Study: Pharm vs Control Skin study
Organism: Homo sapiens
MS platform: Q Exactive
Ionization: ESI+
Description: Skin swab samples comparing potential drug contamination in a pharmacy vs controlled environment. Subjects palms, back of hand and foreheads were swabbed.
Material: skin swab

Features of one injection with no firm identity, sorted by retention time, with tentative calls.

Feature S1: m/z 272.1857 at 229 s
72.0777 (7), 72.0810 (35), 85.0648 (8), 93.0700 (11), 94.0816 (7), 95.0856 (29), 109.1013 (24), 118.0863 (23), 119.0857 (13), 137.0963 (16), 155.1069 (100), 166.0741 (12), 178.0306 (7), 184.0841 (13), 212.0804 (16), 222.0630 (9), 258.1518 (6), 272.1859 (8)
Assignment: Ion C14H26NO4+, likely [M+H]+ of C14H25NO4; structure open. Class: Carboxylic acids and derivatives. Confidence 0.89.
Fragment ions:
  272.1859 precursor
  155.1069 C9H15O2+
  137.0963 C9H13O+
  119.0857 C9H11+
  118.0863 C5H12NO2+
  109.1013 C8H13+
  95.0856 C7H11+
  93.0700 C7H9+
  85.0648 C5H9O+
  72.0810 C4H10N+

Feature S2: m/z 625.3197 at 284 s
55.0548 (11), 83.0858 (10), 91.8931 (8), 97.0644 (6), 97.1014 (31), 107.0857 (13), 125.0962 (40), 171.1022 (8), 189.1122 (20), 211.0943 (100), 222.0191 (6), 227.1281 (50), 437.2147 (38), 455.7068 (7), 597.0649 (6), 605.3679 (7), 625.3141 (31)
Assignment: Ion formula probably C30H50NaO12+.
Fragment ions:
  625.3141 precursor
  437.2147 C21H34NaO8+
  227.1281 C12H19O4+
  211.0943 C9H16NaO4+
  189.1122 C9H17O4+
  171.1022 C9H15O3+
  125.0962 C8H13O+
  107.0857 C8H11+
  97.1014 C7H13+
  97.0644 C6H9O+
  83.0858 C6H11+
  55.0548 C4H7+

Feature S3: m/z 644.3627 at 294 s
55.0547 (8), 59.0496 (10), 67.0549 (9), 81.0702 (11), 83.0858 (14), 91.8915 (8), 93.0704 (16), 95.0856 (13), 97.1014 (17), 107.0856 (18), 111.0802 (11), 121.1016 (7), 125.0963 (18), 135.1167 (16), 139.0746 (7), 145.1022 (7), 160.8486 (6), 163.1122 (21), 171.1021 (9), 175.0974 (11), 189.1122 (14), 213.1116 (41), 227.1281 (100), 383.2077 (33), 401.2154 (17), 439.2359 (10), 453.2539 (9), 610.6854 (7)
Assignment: Small ions: 171.1021 C9H15O3+, 163.1122 C11H15O+, 135.1167 C10H15+, 125.0963 C8H13O+, 121.1016 C9H13+, 111.0802 C7H11O+, 107.0856 C8H11+, 97.1014 C7H13+, 95.0856 C7H11+, 93.0704 C7H9+, 83.0858 C6H11+, 81.0702 C6H9+, 59.0496 C3H7O+, 55.0547 C4H7+. Formula: undetermined. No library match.

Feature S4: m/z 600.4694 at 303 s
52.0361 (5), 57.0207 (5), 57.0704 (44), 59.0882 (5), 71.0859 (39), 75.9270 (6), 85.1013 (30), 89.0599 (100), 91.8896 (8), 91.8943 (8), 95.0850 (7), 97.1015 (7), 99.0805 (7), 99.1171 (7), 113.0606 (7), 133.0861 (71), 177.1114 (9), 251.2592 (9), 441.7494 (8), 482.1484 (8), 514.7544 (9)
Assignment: [M+NH4]+ of C30H62O10; a weak lead is Polidocanol, CCCCCCCCCCCCOCCOCCOCCOCCOCCOCCOCCOCCOCCO or something close to it. Class: Organooxygen compounds. Confidence 0.59.
Fragment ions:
  177.1114 C8H17O4+
  133.0861 C6H13O3+
  113.0606 C6H9O2+
  99.1171 C7H15+
  99.0805 C6H11O+
  97.1015 C7H13+
  95.0850 C7H11+
  89.0599 C4H9O2+
  85.1013 C6H13+
  71.0859 C5H11+
  57.0704 C4H9+
Possible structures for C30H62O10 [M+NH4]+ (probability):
  Polidocanol, CCCCCCCCCCCCOCCOCCOCCOCCOCCOCCOCCOCCOCCO: 59%
  something else: 41%

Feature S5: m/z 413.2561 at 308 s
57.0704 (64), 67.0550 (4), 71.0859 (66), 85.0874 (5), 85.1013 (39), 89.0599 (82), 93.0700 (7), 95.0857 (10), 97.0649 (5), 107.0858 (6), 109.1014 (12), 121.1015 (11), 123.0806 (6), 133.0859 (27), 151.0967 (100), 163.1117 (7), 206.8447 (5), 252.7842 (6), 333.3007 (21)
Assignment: [M+H]+ of C19H40O7S; a weak lead is 2-[2-(2-tridecoxyethoxy)ethoxy]ethyl hydrogen sulfate, CCCCCCCCCCCCCOCCOCCOCCOS(=O)(=O)O or something close to it. Class: Organic sulfuric acids and derivatives. Confidence 0.66.
Fragment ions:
  333.3007 C19H41O4+
  163.1117 C11H15O+
  151.0967 C6H15O4+
  133.0859 C6H13O3+
  123.0806 C8H11O+
  121.1015 C9H13+
  109.1014 C8H13+
  107.0858 C8H11+
  97.0649 C6H9O+
  95.0857 C7H11+
  93.0700 C7H9+
  89.0599 C4H9O2+
  85.1013 C6H13+
  71.0859 C5H11+
  67.0550 C5H7+
  57.0704 C4H9+
Possible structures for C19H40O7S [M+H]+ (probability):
  2-[2-(2-tridecoxyethoxy)ethoxy]ethyl hydrogen sulfate, CCCCCCCCCCCCCOCCOCCOCCOS(=O)(=O)O: 66%
  something else: 34%

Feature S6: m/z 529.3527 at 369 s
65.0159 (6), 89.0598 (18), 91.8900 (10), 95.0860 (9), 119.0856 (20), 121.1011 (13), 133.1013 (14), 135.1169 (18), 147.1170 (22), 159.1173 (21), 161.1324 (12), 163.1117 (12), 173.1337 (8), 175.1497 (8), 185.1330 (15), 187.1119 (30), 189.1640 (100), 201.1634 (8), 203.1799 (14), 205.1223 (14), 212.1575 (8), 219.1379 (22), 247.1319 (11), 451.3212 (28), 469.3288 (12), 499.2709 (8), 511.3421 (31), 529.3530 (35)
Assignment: Ion formula probably C32H49O6+. The call may need more than this one scan. Confidence 0.63.
Fragment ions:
  529.3530 precursor
  511.3421 C32H47O5+
  451.3212 C30H43O3+
  219.1379 C14H19O2+
  205.1223 C13H17O2+
  203.1799 C15H23+
  201.1634 C15H21+
  189.1640 C14H21+
  187.1119 C13H15O+
  185.1330 C14H17+
  163.1117 C11H15O+
  161.1324 C12H17+
  159.1173 C12H15+
  147.1170 C11H15+
  135.1169 C10H15+
  133.1013 C10H13+
  121.1011 C9H13+
  119.0856 C9H11+
  95.0860 C7H11+

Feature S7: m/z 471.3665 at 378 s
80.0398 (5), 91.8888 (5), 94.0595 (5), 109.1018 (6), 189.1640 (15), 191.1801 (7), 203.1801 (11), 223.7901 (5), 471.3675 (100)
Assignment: Ion C25H52NaO6+, likely [M+Na]+ of C25H52O6; structure open. Another ion of the same compound would help confirm this. Confidence 0.78.
Fragment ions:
  471.3675 precursor
  203.1801 C15H23+
  191.1801 C14H23+
  189.1640 C14H21+
  109.1018 C8H13+
